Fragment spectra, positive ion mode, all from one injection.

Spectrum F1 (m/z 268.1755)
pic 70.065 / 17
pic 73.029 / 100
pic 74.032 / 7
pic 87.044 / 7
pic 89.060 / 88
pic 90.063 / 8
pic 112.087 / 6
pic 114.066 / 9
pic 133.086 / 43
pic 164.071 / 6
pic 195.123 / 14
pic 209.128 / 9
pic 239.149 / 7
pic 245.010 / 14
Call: Likely formula C11H22O6 ([M+NH4]+, ion C11H26NO6+). Eluted at 1.2 min.
Ranked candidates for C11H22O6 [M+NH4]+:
  3-[2-[2-[2-(2-hydroxyethoxy)ethoxy]ethoxy]ethoxy]propanal, O=CCCOCCOCCOCCOCCO 7%
  OCCOCCOCCOCCC1OCCO1 (in silico) 5%
  not listed 88%
Peak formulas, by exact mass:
  73.029 C3H5O2+
  87.044 C4H7O2+
  89.060 C4H9O2+
  133.086 C6H13O3+
  195.123 C8H19O5+
  239.149 C10H23O6+

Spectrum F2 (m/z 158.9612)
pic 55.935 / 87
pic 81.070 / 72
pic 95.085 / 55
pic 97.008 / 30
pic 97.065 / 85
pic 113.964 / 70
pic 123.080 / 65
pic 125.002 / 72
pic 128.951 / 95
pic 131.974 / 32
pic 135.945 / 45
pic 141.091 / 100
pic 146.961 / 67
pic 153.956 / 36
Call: Reads as inorganic or metal-containing ion. Eluted at 1.2 min.

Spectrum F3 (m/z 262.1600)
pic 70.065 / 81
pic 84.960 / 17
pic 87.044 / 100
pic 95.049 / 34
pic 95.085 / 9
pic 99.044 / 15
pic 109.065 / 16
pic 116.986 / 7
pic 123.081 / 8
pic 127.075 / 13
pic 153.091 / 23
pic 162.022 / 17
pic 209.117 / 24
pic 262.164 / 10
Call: Fragments with one fitting formula: 127.075 C7H11O2+, 99.044 C5H7O2+, 95.085 C7H11+, 87.044 C4H7O2+, 70.065 C4H8N+. Eluted at 1.3 min.

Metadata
Source given for the study: environmental samples
Mass spectrometer: Q Exactive
Preparation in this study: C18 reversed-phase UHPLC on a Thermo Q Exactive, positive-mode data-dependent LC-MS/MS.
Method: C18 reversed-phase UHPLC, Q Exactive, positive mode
Title: EMP 500 Metabolomics
